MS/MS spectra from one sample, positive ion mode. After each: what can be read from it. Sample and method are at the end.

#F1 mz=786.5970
picco 184.0739: 100 C5H15NO4P+
picco 185.0770: 6
picco 786.5972: 26 C44H85NO8P+ (precursor)
Assignment: Composition C44H85NO8P+; not identified further. Class: Glycerophospholipids. This scan alone may not settle the call. RT = 4.7 min CE 20.

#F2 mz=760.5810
picco 184.0738: 100 C5H15NO4P+
picco 185.0764: 5
picco 760.5801: 23 C42H83NO8P+ (precursor)
Assignment: Likely formula C42H82NO8P ([M+H]+, ion C42H83NO8P+). Class: Glycerophospholipids. RT = 4.7 min CE 20.

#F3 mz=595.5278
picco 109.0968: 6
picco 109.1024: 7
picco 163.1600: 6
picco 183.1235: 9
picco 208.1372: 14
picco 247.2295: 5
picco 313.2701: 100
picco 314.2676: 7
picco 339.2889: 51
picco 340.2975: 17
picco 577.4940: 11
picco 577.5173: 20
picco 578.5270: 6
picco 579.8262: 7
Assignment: Composition C37H71O5+; not identified further. Much of the strong signal is not assigned to this ion. RT = 4.7 min CE 20.

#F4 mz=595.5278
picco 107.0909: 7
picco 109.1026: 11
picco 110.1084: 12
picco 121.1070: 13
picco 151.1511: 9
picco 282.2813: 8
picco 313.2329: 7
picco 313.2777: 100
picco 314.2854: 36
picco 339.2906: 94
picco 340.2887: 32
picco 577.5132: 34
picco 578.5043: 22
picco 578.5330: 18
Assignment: Composition C37H71O5+; not identified further. Much of the strong signal is not assigned to this ion. RT = 4.7 min CE 20.

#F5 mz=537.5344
picco 254.2613: 1
picco 281.2867: 27
picco 281.2987: 16
picco 282.2228: 4
picco 282.2794: 100 C18H36NO+
picco 282.3075: 5
picco 282.3420: 4
picco 283.2803: 12
picco 284.2961: 4
picco 299.3044: 17 C18H39N2O+
picco 300.3075: 8
picco 504.4789: 2
picco 519.5259: 2
picco 537.5320: 13 C34H69N2O2+ (precursor)
Assignment: Likely formula C34H68N2O2 ([M+H]+, ion C34H69N2O2+). The call may need more than this one scan. RT = 4.7 min CE 20.
Candidates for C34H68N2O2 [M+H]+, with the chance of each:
- N-[2-(hexadecanoylamino)ethyl]hexadecanamide, CCCCCCCCCCCCCCCC(=O)NCCNC(=O)CCCCCCCCCCCCCCC (0.48)
- other (0.52)

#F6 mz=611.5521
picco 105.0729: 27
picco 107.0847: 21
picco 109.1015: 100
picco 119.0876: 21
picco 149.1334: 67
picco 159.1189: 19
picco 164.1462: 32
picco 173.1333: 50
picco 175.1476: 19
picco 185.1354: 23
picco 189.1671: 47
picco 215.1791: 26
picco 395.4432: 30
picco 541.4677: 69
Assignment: Fragments with one fitting formula: 173.1333 C13H17+, 149.1334 C11H17+, 109.1015 C8H13+. No confident formula. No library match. RT = 4.8 min CE 20.

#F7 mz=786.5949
picco 184.0471: 4
picco 184.0737: 100 C5H15NO4P+
picco 185.0773: 5
picco 262.2536: 2
picco 786.6027: 24 C44H85NO8P+ (precursor)
Assignment: Tentative composition C44H85NO8P+. Class: Glycerophospholipids. RT = 4.8 min CE 20.

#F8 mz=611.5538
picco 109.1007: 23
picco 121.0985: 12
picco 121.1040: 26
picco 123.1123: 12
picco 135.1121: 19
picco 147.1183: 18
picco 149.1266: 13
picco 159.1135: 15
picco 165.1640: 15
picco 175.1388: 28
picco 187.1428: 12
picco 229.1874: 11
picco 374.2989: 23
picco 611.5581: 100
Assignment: Fragments with one fitting formula: 165.1640 C12H21+, 135.1121 C5H15N2O2+, 109.1007 C8H13+. No confident formula. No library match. RT = 4.8 min CE 20.

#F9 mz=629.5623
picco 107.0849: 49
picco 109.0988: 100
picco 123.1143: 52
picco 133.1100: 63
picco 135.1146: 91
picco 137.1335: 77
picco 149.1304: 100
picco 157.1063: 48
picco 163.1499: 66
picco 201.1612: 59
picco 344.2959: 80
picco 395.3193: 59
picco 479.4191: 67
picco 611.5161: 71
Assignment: Fragments with one fitting formula: 137.1335 C10H17+. No confident formula. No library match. RT = 4.8 min CE 20.

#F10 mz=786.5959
picco 184.0296: 3
picco 184.0741: 100 C5H15NO4P+
picco 185.0784: 6
picco 186.0792: 1
picco 786.5995: 25 C44H85NO8P+ (precursor)
Assignment: Tentative composition C44H85NO8P+. RT = 4.8 min CE 20.

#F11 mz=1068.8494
picco 121.1017: 2
picco 283.2617: 66 C18H35O2+
picco 284.2719: 2
picco 311.2813: 18
picco 311.2933: 36 C20H39O2+
picco 311.3537: 2
picco 312.2831: 13 C23H36+•
picco 312.3161: 2
picco 313.3021: 2
picco 597.4966: 2
picco 609.4290: 4
picco 703.4727: 2
picco 1066.8510: 3
picco 1068.8486: 100 C58H118NO15+ (precursor)
Assignment: Tentative composition C58H118NO15+. This scan alone may not settle the call. RT = 4.8 min CE 20.

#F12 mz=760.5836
picco 184.0742: 100 C5H15NO4P+
picco 185.0810: 7 C9H13O4+
picco 186.0817: 3
picco 754.4742: 1
picco 760.5876: 20 C42H83NO8P+ (precursor)
Assignment: Likely formula C42H82NO8P ([M+H]+, ion C42H83NO8P+). Class: Glycerophospholipids. RT = 4.8 min CE 20.

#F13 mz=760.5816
picco 123.1087: 4
picco 184.0736: 100 C5H15NO4P+
picco 185.0653: 2
picco 185.0786: 5
picco 760.5892: 16 C42H83NO8P+ (precursor)
Assignment: Likely formula C42H82NO8P ([M+H]+, ion C42H83NO8P+). Class: Glycerophospholipids. RT = 4.9 min CE 20.

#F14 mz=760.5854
picco 184.0740: 100 C5H15NO4P+
picco 185.0742: 5
picco 760.5783: 23 C42H83NO8P+ (precursor)
Assignment: Likely formula C42H82NO8P ([M+H]+, ion C42H83NO8P+). Class: Glycerophospholipids. RT = 4.9 min CE 20.

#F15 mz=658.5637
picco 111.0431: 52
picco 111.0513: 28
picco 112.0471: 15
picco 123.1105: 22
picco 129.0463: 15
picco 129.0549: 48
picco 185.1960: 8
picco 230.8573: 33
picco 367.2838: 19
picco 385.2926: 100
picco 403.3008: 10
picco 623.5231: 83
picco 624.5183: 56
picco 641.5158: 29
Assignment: Candidate ion formulas, none certain: C38H76NO7+ (score 0.13, explains 45%). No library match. RT = 4.9 min CE 20.

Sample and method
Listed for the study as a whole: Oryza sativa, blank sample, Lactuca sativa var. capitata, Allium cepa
Mass spectrometer: Waters Xevo G2 Q-Tof
Sample metadata: organism: Ananas comosus; tissue: vegetative shoot apex, leaf
Project: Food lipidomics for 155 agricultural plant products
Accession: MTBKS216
